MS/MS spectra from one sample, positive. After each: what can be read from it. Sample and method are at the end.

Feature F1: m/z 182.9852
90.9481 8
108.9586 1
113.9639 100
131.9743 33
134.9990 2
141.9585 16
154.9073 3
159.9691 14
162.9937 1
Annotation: Reads as inorganic or metal-containing ion. Retention 31 s.

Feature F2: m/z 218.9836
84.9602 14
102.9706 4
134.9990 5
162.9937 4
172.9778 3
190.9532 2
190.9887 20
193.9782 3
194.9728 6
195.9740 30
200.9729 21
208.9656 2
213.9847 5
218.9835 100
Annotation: Reads as inorganic or metal-containing ion. Retention 32 s.

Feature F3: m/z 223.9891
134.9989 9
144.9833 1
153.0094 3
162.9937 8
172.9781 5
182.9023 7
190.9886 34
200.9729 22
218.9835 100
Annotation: Reads as metal adduct ion. Retention 33 s.

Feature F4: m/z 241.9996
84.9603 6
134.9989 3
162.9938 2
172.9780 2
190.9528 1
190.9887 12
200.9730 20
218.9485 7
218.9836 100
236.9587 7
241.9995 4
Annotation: Reads as inorganic or metal-containing ion. Retention 33 s.

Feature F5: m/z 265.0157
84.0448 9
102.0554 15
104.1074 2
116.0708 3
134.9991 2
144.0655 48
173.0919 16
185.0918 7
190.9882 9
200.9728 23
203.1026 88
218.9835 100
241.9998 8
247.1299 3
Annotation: Reads as inorganic or metal-containing ion. This scan alone may not settle the call. Retention 33 s.

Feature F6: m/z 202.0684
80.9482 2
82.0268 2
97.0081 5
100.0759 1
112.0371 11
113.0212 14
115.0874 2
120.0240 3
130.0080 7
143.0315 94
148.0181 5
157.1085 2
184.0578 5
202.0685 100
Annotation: [M+Na]+ of C6H13NO5; best candidate, uncertain: Glucosamine, NC1C(O)OC(CO)C(O)C1O. Retention 34 s.
Fragment ions: 112.0371 C3H7NNaO2+ (loss of C3H6O3); 113.0212 C3H6NaO3+ (loss of C3H7NO2); 143.0315 C4H8NaO4+ (loss of C2H5NO); 184.0578 C6H11NNaO4+ (loss of H2O); 202.0685 precursor
Candidates for C6H13NO5 [M+Na]+, with the chance of each: 0.57 Glucosamine, NC1C(O)OC(CO)C(O)C1O; 0.10 2-amino-3,4,5,6-tetrahydroxyhexanal, NC(C=O)C(O)C(O)C(O)CO; 0.33 something else

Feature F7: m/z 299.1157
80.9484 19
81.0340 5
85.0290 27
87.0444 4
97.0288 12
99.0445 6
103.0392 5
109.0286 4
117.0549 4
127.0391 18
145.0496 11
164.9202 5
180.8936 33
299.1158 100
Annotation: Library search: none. Formula: undetermined. By mass alone: 127.0391 C6H7O3+, 117.0549 C5H9O3+, 109.0286 C6H5O2+, 103.0392 C4H7O3+, 99.0445 C5H7O2+, 97.0288 C5H5O2+, 87.0444 C4H7O2+, 85.0290 C4H5O2+, 81.0340 C5H5O+. Retention 35 s.

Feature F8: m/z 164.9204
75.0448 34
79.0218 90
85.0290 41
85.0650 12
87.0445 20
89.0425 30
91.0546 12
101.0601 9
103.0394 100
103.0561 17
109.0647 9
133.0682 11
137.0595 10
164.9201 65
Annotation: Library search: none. Formula: undetermined. Retention 36 s.

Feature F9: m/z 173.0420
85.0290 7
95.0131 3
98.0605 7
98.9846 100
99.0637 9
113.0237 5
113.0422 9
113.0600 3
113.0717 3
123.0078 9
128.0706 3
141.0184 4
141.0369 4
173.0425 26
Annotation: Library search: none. Candidate ion formulas, none certain: C5H10NaO5+ (score 0.19, explains 41%). Retention 36 s.

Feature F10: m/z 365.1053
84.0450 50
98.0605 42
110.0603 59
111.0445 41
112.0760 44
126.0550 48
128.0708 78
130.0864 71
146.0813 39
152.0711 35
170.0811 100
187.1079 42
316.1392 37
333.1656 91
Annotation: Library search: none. Formula: undetermined. By mass alone: 152.0711 C8H10NO2+, 146.0813 C6H12NO3+, 130.0864 C6H12NO2+, 128.0708 C6H10NO2+, 126.0550 C6H8NO2+, 112.0760 C6H10NO+, 111.0445 C6H7O2+, 110.0603 C6H8NO+, 98.0605 C5H8NO+, 84.0450 C4H6NO+. Possible markers: 84.0450 (glutamate or glutamine fragment). Retention 37 s.

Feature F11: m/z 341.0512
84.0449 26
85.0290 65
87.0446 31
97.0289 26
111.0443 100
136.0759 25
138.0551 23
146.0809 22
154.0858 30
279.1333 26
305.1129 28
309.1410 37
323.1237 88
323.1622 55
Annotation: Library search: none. Formula: undetermined. By mass alone: 138.0551 C7H8NO2+, 136.0759 C8H10NO+, 111.0443 C6H7O2+, 97.0289 C5H5O2+, 87.0446 C4H7O2+, 85.0290 C4H5O2+, 84.0449 C4H6NO+. Possible markers: 136.0759 (tyrosine immonium), 84.0449 (glutamate or glutamine fragment). Retention 37 s.

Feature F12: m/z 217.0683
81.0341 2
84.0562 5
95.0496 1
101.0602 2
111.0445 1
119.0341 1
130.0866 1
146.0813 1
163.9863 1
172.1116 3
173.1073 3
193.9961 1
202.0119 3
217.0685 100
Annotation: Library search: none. Formula: undetermined. By mass alone: 119.0341 C4H7O4+, 101.0602 C5H9O2+, 84.0562 C3H6N3+, 81.0341 C5H5O+. Retention 38 s.

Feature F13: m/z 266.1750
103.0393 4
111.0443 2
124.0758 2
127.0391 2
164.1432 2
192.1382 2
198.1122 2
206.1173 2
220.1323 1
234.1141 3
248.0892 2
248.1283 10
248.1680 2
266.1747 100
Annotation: Tentative composition C15H24NO3+. Retention 40 s.
Fragment ions: 103.0393 C4H7O3+; 111.0443 C6H7O2+; 124.0758 C7H10NO+; 127.0391 C6H7O3+; 164.1432 C11H18N+; 192.1382 C12H18NO+ (loss of C3H6O2); 198.1122 C10H16NO3+ (loss of C5H8); 206.1173 C12H16NO2+ (loss of C3H8O); 266.1747 precursor

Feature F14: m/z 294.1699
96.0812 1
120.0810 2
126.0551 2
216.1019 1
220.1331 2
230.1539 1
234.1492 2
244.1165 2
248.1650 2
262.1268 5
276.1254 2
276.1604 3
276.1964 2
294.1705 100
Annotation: Tentative composition C16H24NO4+. Retention 40 s.
Fragment ions: 96.0812 C6H10N+; 120.0810 C8H10N+; 126.0551 C6H8NO2+; 216.1019 C13H14NO2+ (loss of C3H10O2); 220.1331 C13H18NO2+ (loss of C3H6O2); 230.1539 C15H20NO+ (loss of CH2O2 + H2O); 234.1492 C14H20NO2+ (loss of C2H4O2); 248.1650 C15H22NO2+ (loss of CH2O2); 276.1604 C16H22NO3+ (loss of H2O); 294.1705 precursor

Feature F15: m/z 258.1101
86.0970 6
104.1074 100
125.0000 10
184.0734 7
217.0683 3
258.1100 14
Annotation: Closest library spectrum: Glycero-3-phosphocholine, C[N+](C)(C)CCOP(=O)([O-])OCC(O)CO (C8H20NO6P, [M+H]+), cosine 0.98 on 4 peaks; too weak to name it. Candidate ion formulas, none certain: C8H21NO6P+ (score 0.72, explains 91%). Assuming C8H21NO6P+: fragments: 184.0734 C5H15NO4P+, 125.0000 C2H6O4P+, 104.1074 C5H14NO+, 86.0970 C5H12N+. Retention 41 s.

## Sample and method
Source given for the study: environmental samples
Acquired on: Q Exactive
Preparation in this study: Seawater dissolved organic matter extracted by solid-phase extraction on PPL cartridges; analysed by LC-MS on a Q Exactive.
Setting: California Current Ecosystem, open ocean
Material: seawater dissolved organic matter
Extract: solid-phase extraction, PPL cartridge
Data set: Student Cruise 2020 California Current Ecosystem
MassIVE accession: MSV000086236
